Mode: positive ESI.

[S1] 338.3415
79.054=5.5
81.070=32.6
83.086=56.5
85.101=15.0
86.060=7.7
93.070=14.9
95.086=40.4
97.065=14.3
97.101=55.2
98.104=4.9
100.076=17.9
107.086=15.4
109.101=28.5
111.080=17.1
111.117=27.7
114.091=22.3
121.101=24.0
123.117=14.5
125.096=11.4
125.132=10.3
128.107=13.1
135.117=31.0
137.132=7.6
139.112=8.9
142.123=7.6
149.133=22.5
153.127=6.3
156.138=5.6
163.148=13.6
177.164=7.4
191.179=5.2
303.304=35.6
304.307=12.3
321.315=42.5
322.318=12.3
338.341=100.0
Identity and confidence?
Likely formula C22H43NO ([M+H]+, ion C22H44NO+). Likely class: Fatty Acyls. tR 6.2 min.
Annotated peaks: 79.054 C6H7+ | 81.070 C6H9+ | 83.086 C6H11+ | 85.101 C6H13+ | 86.060 C4H8NO+ | 93.070 C7H9+ | 95.086 C7H11+ | 97.065 C6H9O+ | 97.101 C7H13+ | 100.076 C5H10NO+ | 107.086 C8H11+ | 109.101 C8H13+ | 111.080 C7H11O+ | 111.117 C8H15+ | 114.091 C6H12NO+ | 121.101 C9H13+ | 123.117 C9H15+ | 125.096 C8H13O+ | 125.132 C9H17+ | 128.107 C7H14NO+ | 135.117 C10H15+ | 137.132 C10H17+ | 139.112 C9H15O+ | 142.123 C8H16NO+ | 149.133 C11H17+ | 153.127 C10H17O+ | 156.138 C9H18NO+ | 163.148 C12H19+ | 177.164 C13H21+ | 303.304 C22H39+ (H2O + NH3 lost) | 321.315 C22H41O+ (NH3 lost) | 338.341 C22H44NO+ (precursor)

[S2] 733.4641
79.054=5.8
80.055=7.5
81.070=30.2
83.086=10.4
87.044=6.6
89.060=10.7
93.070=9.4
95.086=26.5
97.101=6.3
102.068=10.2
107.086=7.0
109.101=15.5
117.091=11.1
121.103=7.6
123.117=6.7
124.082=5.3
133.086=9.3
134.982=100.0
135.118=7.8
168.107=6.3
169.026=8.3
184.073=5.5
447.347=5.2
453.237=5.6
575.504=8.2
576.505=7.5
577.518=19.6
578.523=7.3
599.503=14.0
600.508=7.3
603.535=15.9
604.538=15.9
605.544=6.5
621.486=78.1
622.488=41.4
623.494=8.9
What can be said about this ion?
Fragments with one fitting formula: 123.117 C9H15+, 109.101 C8H13+, 107.086 C8H11+, 97.101 C7H13+, 95.086 C7H11+, 93.070 C7H9+, 89.060 C4H9O2+, 87.044 C4H7O2+, 83.086 C6H11+, 81.070 C6H9+, 79.054 C6H7+. tR 6.2 min.

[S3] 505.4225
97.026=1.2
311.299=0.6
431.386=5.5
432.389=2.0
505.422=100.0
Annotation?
Likely formula C30H58O4 ([M+Na]+, ion C30H58NaO4+). This ion alone may not settle the call. tR 6.3 min.
Annotated peaks: 97.026 C3H6NaO2+ | 505.422 C30H58NaO4+ (precursor)

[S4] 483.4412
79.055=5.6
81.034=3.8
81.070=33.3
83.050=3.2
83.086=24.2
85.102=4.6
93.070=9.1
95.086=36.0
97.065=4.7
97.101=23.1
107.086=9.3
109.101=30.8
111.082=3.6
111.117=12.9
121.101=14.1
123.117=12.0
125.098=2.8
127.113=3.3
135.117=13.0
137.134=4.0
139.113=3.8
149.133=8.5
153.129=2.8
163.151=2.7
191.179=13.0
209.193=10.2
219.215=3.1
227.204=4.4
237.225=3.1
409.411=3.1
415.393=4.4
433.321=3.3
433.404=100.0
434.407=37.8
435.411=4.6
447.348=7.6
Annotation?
Likely formula C30H58O4 ([M+H]+, ion C30H59O4+). tR 6.3 min.
Annotated peaks: 79.055 C6H7+ | 81.070 C6H9+ | 83.086 C6H11+ | 85.102 C6H13+ | 93.070 C7H9+ | 95.086 C7H11+ | 97.065 C6H9O+ | 97.101 C7H13+ | 107.086 C8H11+ | 109.101 C8H13+ | 111.117 C8H15+ | 121.101 C9H13+ | 123.117 C9H15+ | 135.117 C10H15+ | 149.133 C11H17+ | 191.179 C14H23+ | 415.393 C29H51O+ (CH8O3 lost) | 433.404 C29H53O2+ (CH6O2 lost)

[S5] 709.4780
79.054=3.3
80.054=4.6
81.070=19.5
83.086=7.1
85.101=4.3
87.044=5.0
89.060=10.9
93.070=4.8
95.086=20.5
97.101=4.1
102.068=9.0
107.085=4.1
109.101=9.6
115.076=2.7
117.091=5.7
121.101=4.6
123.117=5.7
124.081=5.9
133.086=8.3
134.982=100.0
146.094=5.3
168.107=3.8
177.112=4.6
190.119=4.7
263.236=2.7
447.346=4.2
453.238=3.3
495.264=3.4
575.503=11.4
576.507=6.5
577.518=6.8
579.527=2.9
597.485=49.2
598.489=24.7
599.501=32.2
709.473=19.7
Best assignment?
[M+Na]+ of C38H71O8P; a weak lead is CCCCCC=CCC=CCCCCCCCCCC(=O)OC(COC(=O)CCCCCCCCCCCCC)COP(=O)(O)OC or something close to it. Likely class: Glycerophospholipids. tR 6.4 min.
Structure candidates for C38H71O8P [M+Na]+, most likely first: CCCCCC=CCC=CCCCCCCCC(=O)OC(COC(=O)CCCCCCCCCCCCCCC)COP(=O)(O)OC 0.21 | CCCC=CCC=CCCCCCCCC(=O)OC(COC(=O)CCCCCCCCCCCCCCCCC)COP(=O)(O)OC 0.04 | CCCCCC=CCC=CCCCCCCCCCC(=O)OC(COC(=O)CCCCCCCCCCCCC)COP(=O)(O)OC 0.03 | CCCCCCC=CCC=CCCCCCCCC(=O)OC(COC(=O)CCCCCCCCCCCCCC)COP(=O)(O)OC 0.03 | none of these 0.69
Annotated peaks: 81.070 C6H9+ | 83.086 C6H11+ | 85.101 C6H13+ | 87.044 C4H7O2+ | 93.070 C7H9+ | 95.086 C7H11+ | 97.101 C7H13+ | 107.085 C8H11+ | 109.101 C8H13+ | 117.091 C6H13O2+ | 121.101 C9H13+ | 123.117 C9H15+ | 134.982 CH5NaO4P+ | 599.501 C37H68NaO4+ | 709.473 C38H71NaO8P+ (precursor)

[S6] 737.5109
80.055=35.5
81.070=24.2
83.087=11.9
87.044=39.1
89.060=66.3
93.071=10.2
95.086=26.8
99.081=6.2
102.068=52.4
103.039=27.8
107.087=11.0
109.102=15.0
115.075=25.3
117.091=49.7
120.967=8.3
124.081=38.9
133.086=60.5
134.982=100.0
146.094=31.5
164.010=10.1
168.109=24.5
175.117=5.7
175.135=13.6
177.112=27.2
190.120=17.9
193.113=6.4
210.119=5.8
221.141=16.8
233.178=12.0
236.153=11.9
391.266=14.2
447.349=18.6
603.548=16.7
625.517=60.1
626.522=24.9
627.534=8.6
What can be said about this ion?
Tentative composition C40H75NaO8P+. This ion alone may not settle the call. tR 6.5 min.
Annotated peaks: 81.070 C6H9+ | 83.087 C6H11+ | 87.044 C4H7O2+ | 93.071 C7H9+ | 95.086 C7H11+ | 99.081 C6H11O+ | 103.039 C4H7O3+ | 107.087 C8H11+ | 109.102 C8H13+ | 115.075 C6H11O2+ | 117.091 C6H13O2+ | 134.982 CH5NaO4P+ | 391.266 C27H35O2+ | 447.349 C28H47O4+ | 627.534 C39H72NaO4+

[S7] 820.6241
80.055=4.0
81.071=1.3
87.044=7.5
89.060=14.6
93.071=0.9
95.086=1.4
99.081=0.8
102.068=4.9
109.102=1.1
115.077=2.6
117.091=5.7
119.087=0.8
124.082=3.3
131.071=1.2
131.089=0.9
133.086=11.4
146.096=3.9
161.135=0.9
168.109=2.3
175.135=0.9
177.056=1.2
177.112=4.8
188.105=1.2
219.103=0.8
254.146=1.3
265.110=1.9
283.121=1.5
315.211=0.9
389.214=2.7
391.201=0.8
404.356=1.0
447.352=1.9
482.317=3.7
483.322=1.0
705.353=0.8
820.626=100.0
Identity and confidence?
Tentative composition C48H87NO7P+. This scan alone may not settle the call. tR 6.5 min.
Annotated peaks: 81.071 C6H9+ | 87.044 C4H7O2+ | 93.071 C7H9+ | 95.086 C7H11+ | 99.081 C6H11O+ | 109.102 C8H13+ | 117.091 C6H13O2+ | 119.087 C9H11+ | 131.071 C6H11O3+ | 146.096 C10H12N+ | 219.103 C13H15O3+ | 391.201 C22H32O4P+ | 820.626 C48H87NO7P+ (precursor)

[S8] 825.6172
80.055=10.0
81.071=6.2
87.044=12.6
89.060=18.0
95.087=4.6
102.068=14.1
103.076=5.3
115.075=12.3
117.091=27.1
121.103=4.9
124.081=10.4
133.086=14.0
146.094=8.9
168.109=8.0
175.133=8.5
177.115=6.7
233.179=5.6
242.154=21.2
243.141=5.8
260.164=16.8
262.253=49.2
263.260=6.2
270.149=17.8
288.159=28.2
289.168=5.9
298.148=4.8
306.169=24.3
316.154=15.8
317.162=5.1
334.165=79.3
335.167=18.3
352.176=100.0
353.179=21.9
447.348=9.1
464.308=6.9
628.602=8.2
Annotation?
Fragments with one fitting formula: 103.076 C5H11O2+, 89.060 C4H9O2+, 87.044 C4H7O2+, 81.071 C6H9+. tR 6.6 min.

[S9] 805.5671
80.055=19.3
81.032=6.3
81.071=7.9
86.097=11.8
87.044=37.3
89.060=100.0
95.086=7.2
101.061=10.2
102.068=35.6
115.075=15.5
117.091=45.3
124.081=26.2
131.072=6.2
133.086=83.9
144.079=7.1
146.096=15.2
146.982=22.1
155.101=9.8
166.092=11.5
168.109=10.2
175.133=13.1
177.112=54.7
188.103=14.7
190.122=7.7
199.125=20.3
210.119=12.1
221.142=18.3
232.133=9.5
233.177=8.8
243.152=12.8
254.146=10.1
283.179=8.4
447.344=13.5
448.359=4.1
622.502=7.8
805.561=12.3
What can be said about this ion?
Fragments with one fitting formula: 101.061 C5H9O2+, 95.086 C7H11+, 89.060 C4H9O2+, 87.044 C4H7O2+, 86.097 C5H12N+, 81.071 C6H9+. tR 6.6 min.

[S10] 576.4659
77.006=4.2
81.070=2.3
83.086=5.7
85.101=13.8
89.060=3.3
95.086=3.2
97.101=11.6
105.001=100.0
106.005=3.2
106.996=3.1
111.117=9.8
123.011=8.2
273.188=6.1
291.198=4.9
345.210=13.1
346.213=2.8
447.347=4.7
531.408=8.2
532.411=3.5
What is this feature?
Likely formula C32H62O5S ([M+NH4]+, ion C32H66NO5S+). Likely class: Carboxylic acids and derivatives. tR 6.6 min.
Structure candidates for C32H62O5S [M+NH4]+, most likely first: CCCCCCCCCCCCCCOC(=O)CCS(=O)CCC(=O)OCCCCCCCCCCCC (in silico) 0.19 | none of these 0.81
Annotated peaks: 77.006 C2H5OS+ | 83.086 C6H11+ | 85.101 C6H13+ | 97.101 C7H13+ | 105.001 C3H5O2S+ | 111.117 C8H15+ | 123.011 C3H7O3S+ | 273.188 C15H29O2S+ | 291.198 C15H31O3S+ | 447.347 C25H51O4S+ | 531.408 C30H59O5S+ (C2H7N lost)

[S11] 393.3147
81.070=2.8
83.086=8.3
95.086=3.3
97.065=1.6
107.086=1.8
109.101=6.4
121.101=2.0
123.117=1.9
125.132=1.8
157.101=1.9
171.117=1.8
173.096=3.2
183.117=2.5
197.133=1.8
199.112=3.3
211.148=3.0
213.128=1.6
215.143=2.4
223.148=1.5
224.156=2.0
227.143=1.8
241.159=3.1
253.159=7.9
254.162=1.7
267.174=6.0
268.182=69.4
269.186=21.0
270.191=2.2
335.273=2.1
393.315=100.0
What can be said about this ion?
Tentative composition C28H41O+. This scan alone may not settle the call. tR 6.6 min.
Structure candidates for C28H40O [M+H]+, most likely first: Ergosta-4,6,8(14),22-tetraen-3-one, CC(C)C(C)C=CC(C)C1CCC2=C3C=CC4=CC(=O)CCC4(C)C3CCC21C 0.38 | none of these 0.62
Annotated peaks: 83.086 C6H11+ | 95.086 C7H11+ | 109.101 C8H13+ | 173.096 C12H13O+ | 199.112 C14H15O+ | 211.148 C16H19+ | 241.159 C17H21O+ | 253.159 C18H21O+ | 267.174 C19H23O+ | 393.315 C28H41O+ (precursor)

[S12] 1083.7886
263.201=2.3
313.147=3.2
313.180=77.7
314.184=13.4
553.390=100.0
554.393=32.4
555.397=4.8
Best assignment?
Composition C60H116NaO10S2+; not identified further. This ion alone may not settle the call. Some main peaks are unassigned, so the spectrum may be mixed. tR 6.6 min.

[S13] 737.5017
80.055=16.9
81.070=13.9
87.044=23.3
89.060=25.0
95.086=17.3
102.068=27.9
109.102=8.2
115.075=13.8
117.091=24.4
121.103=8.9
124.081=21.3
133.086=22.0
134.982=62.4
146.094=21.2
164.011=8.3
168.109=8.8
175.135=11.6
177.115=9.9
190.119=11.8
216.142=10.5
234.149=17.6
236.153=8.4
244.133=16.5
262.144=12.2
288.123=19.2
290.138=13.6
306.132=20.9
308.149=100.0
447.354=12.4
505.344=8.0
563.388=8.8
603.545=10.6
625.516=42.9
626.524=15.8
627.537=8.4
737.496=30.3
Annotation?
Fragments with one fitting formula: 109.102 C8H13+, 95.086 C7H11+, 89.060 C4H9O2+, 87.044 C4H7O2+, 81.070 C6H9+. tR 6.6 min.

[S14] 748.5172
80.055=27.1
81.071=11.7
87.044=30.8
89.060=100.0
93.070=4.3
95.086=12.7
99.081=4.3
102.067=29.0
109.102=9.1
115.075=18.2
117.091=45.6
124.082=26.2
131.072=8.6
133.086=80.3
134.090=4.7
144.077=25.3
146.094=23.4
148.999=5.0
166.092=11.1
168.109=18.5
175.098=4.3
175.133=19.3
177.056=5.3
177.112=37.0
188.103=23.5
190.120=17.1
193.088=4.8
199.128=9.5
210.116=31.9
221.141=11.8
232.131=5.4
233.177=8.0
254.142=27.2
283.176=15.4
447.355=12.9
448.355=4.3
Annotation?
Fragments with one fitting formula: 109.102 C8H13+, 95.086 C7H11+, 89.060 C4H9O2+, 87.044 C4H7O2+, 81.071 C6H9+. tR 6.6 min.

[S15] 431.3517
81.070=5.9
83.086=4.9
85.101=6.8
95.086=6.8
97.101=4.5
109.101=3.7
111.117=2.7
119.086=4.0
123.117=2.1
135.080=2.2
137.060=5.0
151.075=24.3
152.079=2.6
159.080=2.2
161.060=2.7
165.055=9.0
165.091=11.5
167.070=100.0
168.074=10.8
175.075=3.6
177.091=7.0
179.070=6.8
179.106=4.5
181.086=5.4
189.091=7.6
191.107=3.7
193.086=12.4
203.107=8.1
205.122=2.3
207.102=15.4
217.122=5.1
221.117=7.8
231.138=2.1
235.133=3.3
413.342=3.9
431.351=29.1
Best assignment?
Likely formula C28H46O3 ([M+H]+, ion C28H47O3+). tR 6.6 min.
Structure candidates for C28H46O3 [M+H]+, most likely first: CC(=CCC1=C(O)C(C)=C(C)C(=O)C1=O)CCCC(C)CCCC(C)CCCC(C)C 0.25 | CC1=C(C)C2=C(CCC(C)(CCCC(C)CCCC(C)CCCC(C)C)O2)C(=O)C1=O 0.19 | 2-hexadecyl-2,7,8-trimethyl-3,4-dihydrochromene-5,6-dione, CCCCCCCCCCCCCCCCC1(C)CCC2=C(O1)C(C)=C(C)C(=O)C2=O 0.03 | none of these 0.53
Annotated peaks: 81.070 C6H9+ | 83.086 C6H11+ | 85.101 C6H13+ | 95.086 C7H11+ | 97.101 C7H13+ | 119.086 C9H11+ | 137.060 C8H9O2+ | 151.075 C9H11O2+ | 165.055 C9H9O3+ | 165.091 C10H13O2+ | 167.070 C9H11O3+ | 177.091 C11H13O2+ | 179.070 C10H11O3+ | 179.106 C11H15O2+ | 181.086 C10H13O3+ | 189.091 C12H13O2+ | 193.086 C11H13O3+ | 203.107 C13H15O2+ | 207.102 C12H15O3+ | 217.122 C14H17O2+ | 221.117 C13H17O3+ | 431.351 C28H47O3+ (precursor)

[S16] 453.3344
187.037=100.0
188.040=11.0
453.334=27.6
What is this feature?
Tentative composition C28H46NaO3+. tR 6.6 min.
Structure candidates for C28H46O3 [M+Na]+, most likely first: Cc1c(O)cc2c(c1C=O)OC(C)(CCCC(C)CCCC(C)CCCC(C)C)CC2 0.11 | Cc1cc(O)c(C=O)c2c1OC(C)(CCCC(C)CCCC(C)CCCC(C)C)CC2 0.10 | CC(=O)c1c(O)ccc2c1OC(C)(CCCC(C)CCCC(C)CCCC(C)C)CC2 0.06 | CC(=O)c1cc2c(cc1O)OC(C)(CCCC(C)CCCC(C)CCCC(C)C)CC2 0.04 | none of these 0.69
Annotated peaks: 187.037 C9H8NaO3+ | 453.334 C28H46NaO3+ (precursor)

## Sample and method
Species: Zea mays with Bacillus subtilis
Mass spectrometer: Q-Exactive
Preparation in this study: Plant tissue dissected and extracted with methanol; untargeted LC-MS/MS on a Q-Exactive.
Extract: methanol
Treatment: Bacillus subtilis inoculation
Material: corn plant tissue
Study: Corn-Bacillus Interaction V
MassIVE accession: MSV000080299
